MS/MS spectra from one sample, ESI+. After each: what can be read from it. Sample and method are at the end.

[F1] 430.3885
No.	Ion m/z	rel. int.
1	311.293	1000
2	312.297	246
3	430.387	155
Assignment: Best ion formula, uncertain: C25H52NO4+. (p = 0.80). It comes off at 9.6 min.
Peak assignments: 311.293: C20H39O2+; 430.387: C25H52NO4+ precursor
Chance of each structure: bis(2-hydroxyethyl)-methyl-(2-octadecanoyloxyethyl)azanium, CCCCCCCCCCCCCCCCCC(=O)OCC[N+](C)(CCO)CCO as [M]+ 0.23; 2-(2-prop-2-enoxyethoxy)ethyl octadecanoate, C=CCOCCOCCOC(=O)CCCCCCCCCCCCCCCCC as [M+NH4]+ 0.07; other 0.70

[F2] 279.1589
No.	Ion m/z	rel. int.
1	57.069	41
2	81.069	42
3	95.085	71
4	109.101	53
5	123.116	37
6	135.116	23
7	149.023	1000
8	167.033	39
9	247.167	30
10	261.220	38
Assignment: C16H23O4+; most likely C16H22O4 as [M+H]+. No structure assigned. Likely class: Benzene and substituted derivatives. (p = 0.95). It comes off at 9.7 min.
Peak assignments: 57.069: C4H9+; 81.069: C6H9+; 95.085: C7H11+; 109.101: C8H13+; 149.023: C8H5O3+
Chance of each structure for C16H22O4 [M+H]+: Dibutyl phthalate, CCCCOC(=O)c1ccccc1C(=O)OCCCC 0.30; Diisobutyl phthalate, CC(C)COC(=O)c1ccccc1C(=O)OCC(C)C 0.07; MEHP, CCCCC(CC)COC(=O)c1ccccc1C(=O)O 0.05; other 0.58

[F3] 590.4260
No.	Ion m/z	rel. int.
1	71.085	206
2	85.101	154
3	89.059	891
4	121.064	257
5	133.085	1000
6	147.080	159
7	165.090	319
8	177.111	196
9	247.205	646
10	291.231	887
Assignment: [M+NH4]+ of C31H56O9; a weak lead is CCCCCCCCCc1ccc(OCCOCCOCCOCCOCCOCCOCCOCCO)cc1 or something close to it. Likely class: Phenol ethers. (p = 0.52). It comes off at 9.9 min.
Peak assignments: 71.085: C5H11+; 85.101: C6H13+; 121.064: C8H9O+; 147.080: C10H11O+; 165.090: C10H13O2+; 247.205: C17H27O+; 291.231: C19H31O2+
Chance of each structure for C31H56O9 [M+NH4]+: CCCCCCCCCc1ccc(OCCOCCOCCOCCOCCOCCOCCOCCO)cc1 0.30; CCCCCCC(C)(C)c1ccc(OCCOCCOCCOCCOCCOCCOCCOCCO)cc1 0.20; other 0.50

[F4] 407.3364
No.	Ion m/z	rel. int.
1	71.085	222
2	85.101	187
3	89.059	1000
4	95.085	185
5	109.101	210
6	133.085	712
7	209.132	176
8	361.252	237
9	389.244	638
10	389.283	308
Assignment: C22H47O6+; most likely C22H46O6 as [M+H]+. No structure assigned. (p = 0.85). It comes off at 10.2 min.
Peak assignments: 71.085: C5H11+; 85.101: C6H13+; 95.085: C7H11+; 109.101: C8H13+
Chance of each structure for C22H46O6 [M+H]+: Laureth-5, CCCCCCCCCCCCOCCOCCOCCOCCOCCO 0.30; CCCCCCCC(C)CCCOCCOCCOCCOCCOCCO 0.04; CCCCCCC(C)CCCCOCCOCCOCCOCCOCCO 0.03; CCCCCCCCC(C)CCOCCOCCOCCOCCOCCO 0.03; other 0.60

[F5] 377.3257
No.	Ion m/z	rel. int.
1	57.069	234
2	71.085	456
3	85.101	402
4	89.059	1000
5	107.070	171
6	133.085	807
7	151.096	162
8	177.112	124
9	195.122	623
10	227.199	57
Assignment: [M+H]+ of C21H44O5; a weak lead is 2-[2-[2-(2-tridecoxyethoxy)ethoxy]ethoxy]ethanol, CCCCCCCCCCCCCOCCOCCOCCOCCO or something close to it. Likely class: Organooxygen compounds. (p = 0.58). It comes off at 10.2 min.
Peak assignments: 57.069: C4H9+; 71.085: C5H11+; 85.101: C6H13+; 107.070: C4H11O3+; 151.096: C6H15O4+; 195.122: C8H19O5+
Chance of each structure for C21H44O5 [M+H]+: 2-[2-[2-(2-tridecoxyethoxy)ethoxy]ethoxy]ethanol, CCCCCCCCCCCCCOCCOCCOCCOCCO 0.58; other 0.42

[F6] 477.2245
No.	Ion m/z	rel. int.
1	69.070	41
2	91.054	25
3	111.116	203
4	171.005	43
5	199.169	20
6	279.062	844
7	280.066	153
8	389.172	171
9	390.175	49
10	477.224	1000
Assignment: [M+Na]+ of C27H34O6; a weak lead is CC(C)C(=O)OCC(C)(C)C(OC(=O)c1ccccc1C(=O)OCc1ccccc1)C(C)C or something close to it. Likely class: Benzene and substituted derivatives. (p = 0.56). It comes off at 10.4 min.
Peak assignments: 69.070: C5H9+; 111.116: C8H15+; 279.062: C15H12NaO4+; 477.224: C27H34NaO6+ precursor
Chance of each structure for C27H34O6 [M+Na]+: CC(C)C(=O)OCC(C)(C)C(OC(=O)c1ccccc1C(=O)OCc1ccccc1)C(C)C 0.56; CCCC(=O)OCC(C)(C)C(OC(=O)c1ccccc1C(=O)OCc1ccccc1)C(C)C 0.08; CC(C)C(=O)OC(C(C)C)C(C)(C)COC(=O)c1ccccc1C(=O)OCc1ccccc1 (in silico) 0.03; other 0.33

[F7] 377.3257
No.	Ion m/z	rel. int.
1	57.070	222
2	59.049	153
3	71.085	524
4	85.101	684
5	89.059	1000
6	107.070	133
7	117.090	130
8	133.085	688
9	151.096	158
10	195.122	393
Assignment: [M+H]+ of C21H44O5; a weak lead is 2-[2-[2-(2-tridecoxyethoxy)ethoxy]ethoxy]ethanol, CCCCCCCCCCCCCOCCOCCOCCOCCO or something close to it. Likely class: Organooxygen compounds. (p = 0.55). It comes off at 10.4 min.
Peak assignments: 57.070: C4H9+; 59.049: C3H7O+; 71.085: C5H11+; 85.101: C6H13+; 107.070: C4H11O3+; 117.090: C6H13O2+; 151.096: C6H15O4+; 195.122: C8H19O5+
Chance of each structure for C21H44O5 [M+H]+: 2-[2-[2-(2-tridecoxyethoxy)ethoxy]ethoxy]ethanol, CCCCCCCCCCCCCOCCOCCOCCOCCO 0.55; other 0.45

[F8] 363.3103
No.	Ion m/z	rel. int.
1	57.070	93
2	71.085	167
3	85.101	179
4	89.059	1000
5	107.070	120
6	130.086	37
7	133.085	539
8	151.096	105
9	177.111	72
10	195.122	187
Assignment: [M+H]+ of C20H42O5; a weak lead is 3,6,9,12-Tetraoxatetracosan-1-ol, CCCCCCCCCCCCOCCOCCOCCOCCO or something close to it. Likely class: Organooxygen compounds. (p = 0.56). It comes off at 10.5 min.
Peak assignments: 57.070: C4H9+; 71.085: C5H11+; 85.101: C6H13+; 107.070: C4H11O3+; 151.096: C6H15O4+; 195.122: C8H19O5+
Chance of each structure for C20H42O5 [M+H]+: 3,6,9,12-Tetraoxatetracosan-1-ol, CCCCCCCCCCCCOCCOCCOCCOCCO 0.56; other 0.44

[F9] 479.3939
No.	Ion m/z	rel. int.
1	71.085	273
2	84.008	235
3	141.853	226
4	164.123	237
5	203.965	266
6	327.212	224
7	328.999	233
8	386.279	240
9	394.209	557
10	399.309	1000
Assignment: Ion formula C26H55O7+; adduct and structure open. This scan alone may not settle the call. It comes off at 10.6 min.

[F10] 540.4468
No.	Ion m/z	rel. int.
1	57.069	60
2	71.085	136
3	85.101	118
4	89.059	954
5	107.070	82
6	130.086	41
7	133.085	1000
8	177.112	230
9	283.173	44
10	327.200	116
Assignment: [M+NH4]+ of C28H58O8; a weak lead is CCCCCCCCCCCCCCOCCOCCOCCOCCOCCOCCOCCO or something close to it. Likely class: Organooxygen compounds. (p = 0.58). It comes off at 10.7 min.
Peak assignments: 57.069: C4H9+; 71.085: C5H11+; 85.101: C6H13+; 107.070: C4H11O3+; 283.173: C12H27O7+; 327.200: C14H31O8+
Chance of each structure for C28H58O8 [M+NH4]+: CCCCCCCCCCCCCCOCCOCCOCCOCCOCCOCCOCCO 0.58; other 0.42

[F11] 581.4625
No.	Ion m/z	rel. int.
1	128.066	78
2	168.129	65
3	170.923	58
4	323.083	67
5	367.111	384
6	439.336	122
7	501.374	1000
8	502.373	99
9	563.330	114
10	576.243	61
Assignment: Best ion formula, uncertain: C31H65O9+. This scan alone may not settle the call. It comes off at 10.7 min.

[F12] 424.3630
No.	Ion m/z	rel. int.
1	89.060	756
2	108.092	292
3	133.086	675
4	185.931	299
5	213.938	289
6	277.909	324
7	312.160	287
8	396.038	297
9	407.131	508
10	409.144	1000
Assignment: Best ion formula, uncertain: C22H50NO6+. It comes off at 10.8 min.

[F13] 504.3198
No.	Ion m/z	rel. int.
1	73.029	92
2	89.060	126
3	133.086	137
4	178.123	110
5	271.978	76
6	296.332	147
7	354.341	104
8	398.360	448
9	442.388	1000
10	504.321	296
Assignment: Likely siloxane background ion. This scan alone may not settle the call. (p = 0.93). It comes off at 10.8 min.

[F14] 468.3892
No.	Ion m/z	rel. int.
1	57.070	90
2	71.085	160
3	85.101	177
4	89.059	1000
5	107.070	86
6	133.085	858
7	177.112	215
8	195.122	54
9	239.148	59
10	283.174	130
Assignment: C24H54NO7+; most likely C24H50O7 as [M+NH4]+. No structure assigned. Likely class: Organooxygen compounds. (p = 0.81). It comes off at 10.8 min.
Peak assignments: 57.070: C4H9+; 71.085: C5H11+; 85.101: C6H13+; 107.070: C4H11O3+; 195.122: C8H19O5+; 239.148: C10H23O6+; 283.174: C12H27O7+
Chance of each structure for C24H50O7 [M+NH4]+: Hexaethylene glycol monododecyl ether, CCCCCCCCCCCCOCCOCCOCCOCCOCCOCCO 0.38; CCCCCCCCCCC(C)OCCOCCOCCOCCOCCOCCO (in silico) 0.05; other 0.57

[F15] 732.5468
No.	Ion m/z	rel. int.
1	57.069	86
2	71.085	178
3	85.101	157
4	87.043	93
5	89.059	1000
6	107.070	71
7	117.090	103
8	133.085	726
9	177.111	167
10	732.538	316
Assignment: [M+NH4]+ of C36H74O13; a weak lead is CCCCCCCCCCCCOCCOCCOCCOCCOCCOCCOCCOCCOCCOCCOCCOCCO or something close to it. Likely class: Organooxygen compounds. (p = 0.52). It comes off at 11.1 min.
Peak assignments: 57.069: C4H9+; 71.085: C5H11+; 85.101: C6H13+; 87.043: C4H7O2+; 89.059: C4H9O2+; 107.070: C4H11O3+; 117.090: C6H13O2+; 133.085: C6H13O3+; 177.111: C8H17O4+; 732.538: C36H78NO13+ precursor
Chance of each structure for C36H74O13 [M+NH4]+: CCCCCCCCCCCCOCCOCCOCCOCCOCCOCCOCCOCCOCCOCCOCCOCCO 0.33; other 0.67

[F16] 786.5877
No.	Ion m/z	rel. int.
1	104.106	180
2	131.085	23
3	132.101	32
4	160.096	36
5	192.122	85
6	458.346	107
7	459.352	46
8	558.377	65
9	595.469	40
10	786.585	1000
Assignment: Best ion formula, uncertain: C47H80NO8+. It comes off at 11.9 min.
Peak assignments: 104.106: C5H14NO+; 131.085: C10H11+; 132.101: C6H14NO2+; 160.096: C7H14NO3+; 192.122: C8H18NO4+; 458.346: C25H48NO6+; 558.377: C33H52NO6+; 595.469: C39H63O4+; 786.585: C47H80NO8+ precursor

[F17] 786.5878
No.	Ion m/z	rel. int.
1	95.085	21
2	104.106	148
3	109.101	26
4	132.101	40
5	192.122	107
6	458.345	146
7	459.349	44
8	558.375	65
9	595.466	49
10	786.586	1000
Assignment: Best ion formula, uncertain: C47H80NO8+. It comes off at 11.9 min.
Peak assignments: 95.085: C7H11+; 104.106: C5H14NO+; 109.101: C8H13+; 132.101: C6H14NO2+; 192.122: C8H18NO4+; 458.345: C25H48NO6+; 558.375: C33H52NO6+; 786.586: C47H80NO8+ precursor

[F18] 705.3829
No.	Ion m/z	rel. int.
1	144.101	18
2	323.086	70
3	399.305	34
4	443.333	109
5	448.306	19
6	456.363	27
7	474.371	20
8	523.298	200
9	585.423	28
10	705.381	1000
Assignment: Best ion formula, uncertain: C36H58NaO12+. This scan alone may not settle the call. It comes off at 11.9 min.

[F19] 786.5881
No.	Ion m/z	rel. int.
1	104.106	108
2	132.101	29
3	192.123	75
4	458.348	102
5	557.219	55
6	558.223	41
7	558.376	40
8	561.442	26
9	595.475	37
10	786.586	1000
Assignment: Best ion formula, uncertain: C47H80NO8+. It comes off at 12.1 min.
Peak assignments: 104.106: C5H14NO+; 132.101: C6H14NO2+; 192.123: C8H18NO4+; 558.376: C33H52NO6+; 786.586: C47H80NO8+ precursor

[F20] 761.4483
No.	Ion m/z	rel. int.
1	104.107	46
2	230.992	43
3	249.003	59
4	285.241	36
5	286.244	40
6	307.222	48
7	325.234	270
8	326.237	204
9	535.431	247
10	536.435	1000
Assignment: Best ion formula, uncertain: C37H70NaO12S+. (p = 0.53). It comes off at 12.1 min.
Peak assignments: 249.003: C6H10NaO7S+; 307.222: C17H32NaO3+; 325.234: C17H34NaO4+; 535.431: C31H60NaO5+

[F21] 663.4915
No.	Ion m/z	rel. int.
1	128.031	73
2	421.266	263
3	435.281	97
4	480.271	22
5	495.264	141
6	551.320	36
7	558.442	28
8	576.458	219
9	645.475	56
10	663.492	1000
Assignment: [M+Na]+ of C36H68N2O7; a weak lead is Topostin D (D640), CCCCCCCCCCCCCC(CC(=O)NCC(=O)NC(CO)C(=O)O)OC(=O)CCCCCCCCCCCC(C)C or something close to it. This scan alone may not settle the call. (p = 0.52). It comes off at 12.4 min.
Peak assignments: 128.031: C3H7NNaO3+; 421.266: C21H38N2NaO5+; 435.281: C22H40N2NaO5+; 663.492: C36H68N2NaO7+ precursor
Chance of each structure for C36H68N2O7 [M+Na]+: CC(C)CCCCCCCCCCCC(=O)OC(CCCCCCCCCCC(C)C)CC(=O)NCC(=O)NC(CO)C(=O)O 0.25; Topostin D (D640), CCCCCCCCCCCCCC(CC(=O)NCC(=O)NC(CO)C(=O)O)OC(=O)CCCCCCCCCCCC(C)C 0.05; NAGlySer 15:0/16:0, CCCCCCCCCCCCCCC(=O)OC(CCCCCCCC)CCCCCCC(=O)NCC(=O)NC(CO)C(=O)O 0.04; CC(C)CCCCCCCCCCCC(CC(=O)NCC(=O)NC(CO)C(=O)O)OC(=O)CCCCCCCCCCC(C)C (in silico) 0.04; other 0.62

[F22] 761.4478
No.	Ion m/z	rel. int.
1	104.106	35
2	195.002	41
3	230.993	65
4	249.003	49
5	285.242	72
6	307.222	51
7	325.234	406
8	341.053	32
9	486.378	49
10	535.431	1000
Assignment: Tentatively the lipid SQDG 28:0 (C37H70O12S, [M+Na]+). (p = 0.67). It comes off at 12.4 min.
Peak assignments: 230.993: C6H8NaO6S+; 249.003: C6H10NaO7S+; 285.242: C17H33O3+; 307.222: C17H32NaO3+; 325.234: C17H34NaO4+

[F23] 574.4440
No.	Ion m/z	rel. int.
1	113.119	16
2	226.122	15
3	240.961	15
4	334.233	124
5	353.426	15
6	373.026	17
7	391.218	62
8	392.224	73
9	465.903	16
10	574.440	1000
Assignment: Ion formula C33H61NNaO5+; adduct and structure open. This scan alone may not settle the call. It comes off at 12.4 min.

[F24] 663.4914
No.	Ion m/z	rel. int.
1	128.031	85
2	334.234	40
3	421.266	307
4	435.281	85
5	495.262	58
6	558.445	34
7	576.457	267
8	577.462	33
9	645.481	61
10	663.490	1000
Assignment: [M+Na]+ of C36H68N2O7; a weak lead is Topostin D (D640), CCCCCCCCCCCCCC(CC(=O)NCC(=O)NC(CO)C(=O)O)OC(=O)CCCCCCCCCCCC(C)C or something close to it. (p = 0.52). It comes off at 12.5 min.
Peak assignments: 128.031: C3H7NNaO3+; 334.234: C18H33NNaO3+; 421.266: C21H38N2NaO5+; 435.281: C22H40N2NaO5+; 558.445: C33H61NNaO4+; 576.457: C33H63NNaO5+ (loss of C3H5NO2); 663.490: C36H68N2NaO7+ precursor
Chance of each structure for C36H68N2O7 [M+Na]+: CC(C)CCCCCCCCCCCC(=O)OC(CCCCCCCCCCC(C)C)CC(=O)NCC(=O)NC(CO)C(=O)O 0.30; Topostin D (D640), CCCCCCCCCCCCCC(CC(=O)NCC(=O)NC(CO)C(=O)O)OC(=O)CCCCCCCCCCCC(C)C 0.11; NAGlySer 15:0/16:0, CCCCCCCCCCCCCCC(=O)OC(CCCCCCCC)CCCCCCC(=O)NCC(=O)NC(CO)C(=O)O 0.04; CC(C)CCCCCCCCCCCC(CC(=O)NCC(=O)NC(CO)C(=O)O)OC(=O)CCCCCCCCCCC(C)C (in silico) 0.03; other 0.52

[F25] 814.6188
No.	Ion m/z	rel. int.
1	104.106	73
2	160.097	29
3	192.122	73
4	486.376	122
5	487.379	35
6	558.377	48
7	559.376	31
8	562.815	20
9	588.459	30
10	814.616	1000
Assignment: Small ions: 160.097 C7H14NO3+, 104.106 C5H14NO+. It comes off at 12.6 min.

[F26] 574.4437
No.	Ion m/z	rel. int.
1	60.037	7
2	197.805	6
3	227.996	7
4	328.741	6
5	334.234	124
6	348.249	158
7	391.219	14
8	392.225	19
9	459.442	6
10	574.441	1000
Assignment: C33H61NNaO5+; most likely C33H61NO5 as [M+Na]+. No structure assigned. Likely class: Carboxylic acids and derivatives. This scan alone may not settle the call. (p = 0.92). It comes off at 12.7 min.
Peak assignments: 334.234: C18H33NNaO3+; 348.249: C19H35NNaO3+; 574.441: C33H61NNaO5+ precursor
Chance of each structure for C33H61NO5 [M+Na]+: CC(C)CCCCCCCC=CCCC(=O)OC(CCCCCCCCCCC(C)C)CC(=O)NCC(=O)O 0.21; 2-[8-[(Z)-pentadec-9-enoyl]oxyhexadecanoylamino]acetic acid, CCCCCC=CCCCCCCCC(=O)OC(CCCCCCCC)CCCCCCC(=O)NCC(=O)O 0.12; other 0.67

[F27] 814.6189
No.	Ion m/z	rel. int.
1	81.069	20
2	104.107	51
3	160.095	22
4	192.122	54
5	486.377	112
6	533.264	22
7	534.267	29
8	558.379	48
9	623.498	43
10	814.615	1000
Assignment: Small ions: 104.107 C5H14NO+. It comes off at 12.8 min.

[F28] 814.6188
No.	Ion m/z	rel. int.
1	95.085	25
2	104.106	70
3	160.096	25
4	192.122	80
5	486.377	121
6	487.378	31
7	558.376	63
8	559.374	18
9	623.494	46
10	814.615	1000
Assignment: Small ions: 160.096 C7H14NO3+, 104.106 C5H14NO+, 95.085 C7H11+. It comes off at 12.8 min.

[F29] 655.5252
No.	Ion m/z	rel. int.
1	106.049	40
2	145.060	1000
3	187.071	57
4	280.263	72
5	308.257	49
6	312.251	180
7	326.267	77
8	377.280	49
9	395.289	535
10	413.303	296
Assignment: C37H71N2O7+; most likely C37H70N2O7 as [M+H]+. No structure assigned. Likely class: Carboxylic acids and derivatives. (p = 0.97). It comes off at 12.8 min.
Peak assignments: 145.060: C5H9N2O3+; 187.071: C7H11N2O4+; 280.263: C18H34NO+; 308.257: C19H34NO2+; 312.251: C18H34NO3+; 326.267: C19H36NO3+; 395.289: C22H39N2O4+
Chance of each structure for C37H70N2O7 [M+H]+: CC(C)CCCCCCCCCCCC(=O)OC(CCCCCCCCCCCC(C)C)CC(=O)NCC(=O)NC(CO)C(=O)O 0.30; NAGlySer 15:0/17:0, CCCCCCCCCCCCCCC(=O)OC(CCCCCCCC)CCCCCCCC(=O)NCC(=O)NC(CO)C(=O)O 0.13; other 0.57

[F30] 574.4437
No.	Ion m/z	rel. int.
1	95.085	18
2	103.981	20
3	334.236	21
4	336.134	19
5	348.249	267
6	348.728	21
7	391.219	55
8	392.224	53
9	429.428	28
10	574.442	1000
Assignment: [M+Na]+ of C33H61NO5; a weak lead is CCCCC=CCCCCCCCC(=O)OC(CCCCCCCC)CCCCCCCC(=O)NCC(=O)O or something close to it. Likely class: Carboxylic acids and derivatives. This scan alone may not settle the call. (p = 0.51). It comes off at 12.8 min.
Peak assignments: 95.085: C7H11+; 334.236: C20H32NO3+; 348.249: C19H35NNaO3+; 429.428: C27H57O3+; 574.442: C33H61NNaO5+ precursor
Chance of each structure for C33H61NO5 [M+Na]+: CCCCC=CCCCCCCCC(=O)OC(CCCCCCCC)CCCCCCCC(=O)NCC(=O)O 0.18; CC(C)CCCCCCC=CCCC(=O)OC(CCCCCCCCCCCC(C)C)CC(=O)NCC(=O)O (in silico) 0.07; other 0.75

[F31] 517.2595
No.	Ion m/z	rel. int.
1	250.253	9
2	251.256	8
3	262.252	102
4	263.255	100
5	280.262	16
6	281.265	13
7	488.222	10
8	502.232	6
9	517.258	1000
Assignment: Best ion formula, uncertain: C33H33N4O2+. It comes off at 12.9 min.

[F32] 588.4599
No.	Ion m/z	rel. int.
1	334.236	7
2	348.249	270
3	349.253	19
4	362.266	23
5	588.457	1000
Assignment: C34H63NNaO5+; most likely C34H63NO5 as [M+Na]+. No structure assigned. Likely class: Carboxylic acids and derivatives. (p = 0.98). It comes off at 13.0 min.
Peak assignments: 348.249: C19H35NNaO3+; 362.266: C20H37NNaO3+; 588.457: C34H63NNaO5+ precursor
Chance of each structure for C34H63NO5 [M+Na]+: CC(C)CCCCCCCC=CCCC(=O)OC(CCCCCCCCCCCC(C)C)CC(=O)NCC(=O)O 0.30; CCCCCC=CCCCCCCCC(=O)OC(CCCCCCCC)CCCCCCCC(=O)NCC(=O)O 0.14; 2-[9-[(Z)-tetradec-9-enoyl]oxyoctadecanoylamino]acetic acid, CCCCC=CCCCCCCCC(=O)OC(CCCCCCCCC)CCCCCCCC(=O)NCC(=O)O 0.03; other 0.53

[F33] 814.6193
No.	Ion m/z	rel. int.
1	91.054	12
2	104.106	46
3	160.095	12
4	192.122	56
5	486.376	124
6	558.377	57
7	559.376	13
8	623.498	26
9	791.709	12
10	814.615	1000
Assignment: Small ions: 104.106 C5H14NO+, 91.054 C7H7+. It comes off at 13.0 min.

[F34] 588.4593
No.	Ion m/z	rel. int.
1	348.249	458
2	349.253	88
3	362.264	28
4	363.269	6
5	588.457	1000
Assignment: C34H63NNaO5+; most likely C34H63NO5 as [M+Na]+. No structure assigned. (p = 0.98). It comes off at 13.1 min.
Peak assignments: 348.249: C19H35NNaO3+; 362.264: C20H37NNaO3+; 588.457: C34H63NNaO5+ precursor
Chance of each structure for C34H63NO5 [M+Na]+: CC(C)CCCCCCCC=CCCC(=O)OC(CCCCCCCCCCCC(C)C)CC(=O)NCC(=O)O 0.30; CCCCCC=CCCCCCCCC(=O)OC(CCCCCCCC)CCCCCCCC(=O)NCC(=O)O 0.14; 2-[9-[(Z)-tetradec-9-enoyl]oxyoctadecanoylamino]acetic acid, CCCCC=CCCCCCCCC(=O)OC(CCCCCCCCC)CCCCCCCC(=O)NCC(=O)O 0.03; other 0.53

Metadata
Source given for the study: environmental samples
Instrument: LTQ Orbitrap Elite
Study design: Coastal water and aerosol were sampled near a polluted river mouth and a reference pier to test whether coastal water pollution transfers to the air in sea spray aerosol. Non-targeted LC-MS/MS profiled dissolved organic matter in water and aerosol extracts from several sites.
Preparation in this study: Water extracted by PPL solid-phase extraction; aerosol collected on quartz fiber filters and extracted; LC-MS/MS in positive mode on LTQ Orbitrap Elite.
Extract: PPL solid-phase extraction
Site: Imperial Beach
Method: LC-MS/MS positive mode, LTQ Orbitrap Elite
Material: seawater or river water
Setting: pier ocean water
Latitude and longitude as deposited: 32.58 N, 117.14 W
Data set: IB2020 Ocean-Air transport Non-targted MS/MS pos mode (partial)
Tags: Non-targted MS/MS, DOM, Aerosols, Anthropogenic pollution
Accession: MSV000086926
